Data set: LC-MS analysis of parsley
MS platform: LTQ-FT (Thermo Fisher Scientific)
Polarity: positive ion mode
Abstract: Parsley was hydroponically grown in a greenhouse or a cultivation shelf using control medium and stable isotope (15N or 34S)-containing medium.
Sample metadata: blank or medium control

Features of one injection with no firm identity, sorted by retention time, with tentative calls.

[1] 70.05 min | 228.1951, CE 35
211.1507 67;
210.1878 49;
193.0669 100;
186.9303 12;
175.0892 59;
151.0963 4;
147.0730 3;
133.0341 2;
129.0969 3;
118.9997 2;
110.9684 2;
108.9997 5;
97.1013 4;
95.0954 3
Best ion formula, uncertain: C13H26NO2+. This scan alone may not settle the call. Some main peaks are unassigned, so the spectrum may be mixed. The spectrum may be mixed.

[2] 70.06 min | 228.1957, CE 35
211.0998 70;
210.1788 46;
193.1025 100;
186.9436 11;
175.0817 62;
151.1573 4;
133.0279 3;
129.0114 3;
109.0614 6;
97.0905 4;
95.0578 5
Best ion formula, uncertain: C13H26NO2+. This scan alone may not settle the call. Some main peaks are unassigned, so the spectrum may be mixed.

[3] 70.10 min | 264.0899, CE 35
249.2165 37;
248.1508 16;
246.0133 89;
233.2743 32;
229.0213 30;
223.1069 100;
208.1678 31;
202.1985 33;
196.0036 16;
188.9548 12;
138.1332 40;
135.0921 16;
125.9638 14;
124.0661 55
Small ions: 135.0921 C8H11N2+. Formula: undetermined. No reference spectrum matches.

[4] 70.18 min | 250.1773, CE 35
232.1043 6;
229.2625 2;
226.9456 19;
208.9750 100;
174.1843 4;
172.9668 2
Best ion formula, uncertain: C13H25NNaO2+. This ion alone may not settle the call. Some main peaks are unassigned, so the spectrum may be mixed.

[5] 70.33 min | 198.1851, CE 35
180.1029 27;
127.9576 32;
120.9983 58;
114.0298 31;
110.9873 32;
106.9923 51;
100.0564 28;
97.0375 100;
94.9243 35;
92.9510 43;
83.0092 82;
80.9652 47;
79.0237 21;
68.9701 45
Best ion formula, uncertain: C12H24NO+. Some main peaks are unassigned, so the spectrum may be mixed.

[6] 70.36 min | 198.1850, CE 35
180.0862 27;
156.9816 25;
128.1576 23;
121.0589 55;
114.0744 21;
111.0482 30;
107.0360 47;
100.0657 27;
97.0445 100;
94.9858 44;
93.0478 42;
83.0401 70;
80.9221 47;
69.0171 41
Best ion formula, uncertain: C12H24NO+. Some main peaks are unassigned, so the spectrum may be mixed.

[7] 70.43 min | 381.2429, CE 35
363.2316 100 = C25H31O2+;
345.2231 2;
340.2025 3;
335.1924 4;
323.2076 4;
194.8769 2
Best ion formula, uncertain: C25H33O3+.
Candidates for C25H32O3 [M+H]+, with the chance of each: CC12CCC3C4CCC(=O)C=C4CC(C4CC4)C3C1C1CC1C21CCC(=O)O1 (0.17); CC1CC2(C)C(=CC1=O)C1CC1C1C2CCC2(C)C1C1CC1C21CCC(=O)O1 (0.03); something else (0.80)

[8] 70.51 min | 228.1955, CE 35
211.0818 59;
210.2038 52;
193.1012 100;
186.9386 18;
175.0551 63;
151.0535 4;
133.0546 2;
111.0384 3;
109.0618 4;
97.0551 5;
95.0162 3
Best ion formula, uncertain: C13H26NO2+. Some main peaks are unassigned, so the spectrum may be mixed.

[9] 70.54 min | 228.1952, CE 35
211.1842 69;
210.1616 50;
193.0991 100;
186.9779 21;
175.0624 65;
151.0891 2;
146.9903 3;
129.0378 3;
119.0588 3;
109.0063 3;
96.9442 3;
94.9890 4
Best ion formula, uncertain: C13H26NO2+. Some main peaks are unassigned, so the spectrum may be mixed. The spectrum may be mixed.

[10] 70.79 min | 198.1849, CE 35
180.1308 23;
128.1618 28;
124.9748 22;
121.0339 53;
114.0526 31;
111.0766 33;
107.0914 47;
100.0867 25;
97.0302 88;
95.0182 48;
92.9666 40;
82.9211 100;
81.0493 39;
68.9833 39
Best ion formula, uncertain: C12H24NO+. Some main peaks are unassigned, so the spectrum may be mixed.

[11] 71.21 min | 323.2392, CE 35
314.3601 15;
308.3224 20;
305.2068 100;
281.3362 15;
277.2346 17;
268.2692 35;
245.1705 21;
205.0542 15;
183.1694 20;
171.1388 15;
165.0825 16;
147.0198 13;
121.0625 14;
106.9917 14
Losses from the precursor: CH2O2 to 277.2346. Formula: undetermined. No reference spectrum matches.

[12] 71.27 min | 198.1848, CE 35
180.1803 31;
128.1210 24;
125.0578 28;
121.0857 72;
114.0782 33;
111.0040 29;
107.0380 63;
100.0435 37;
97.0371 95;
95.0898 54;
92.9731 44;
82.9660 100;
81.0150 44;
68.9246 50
Formula: undetermined. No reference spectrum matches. The spectrum may be mixed.

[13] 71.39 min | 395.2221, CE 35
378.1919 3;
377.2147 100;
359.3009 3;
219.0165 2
Formula: undetermined. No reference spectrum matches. The spectrum may be mixed.

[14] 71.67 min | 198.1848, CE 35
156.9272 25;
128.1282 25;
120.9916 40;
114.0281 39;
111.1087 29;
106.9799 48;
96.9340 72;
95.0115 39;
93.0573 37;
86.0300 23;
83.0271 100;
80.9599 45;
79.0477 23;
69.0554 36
Best ion formula, uncertain: C12H24NO+. Some main peaks are unassigned, so the spectrum may be mixed.

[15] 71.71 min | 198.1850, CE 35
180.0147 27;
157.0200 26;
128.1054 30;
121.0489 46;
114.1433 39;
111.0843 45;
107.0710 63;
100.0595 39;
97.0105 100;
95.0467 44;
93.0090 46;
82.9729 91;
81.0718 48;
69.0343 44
Formula: undetermined. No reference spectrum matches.
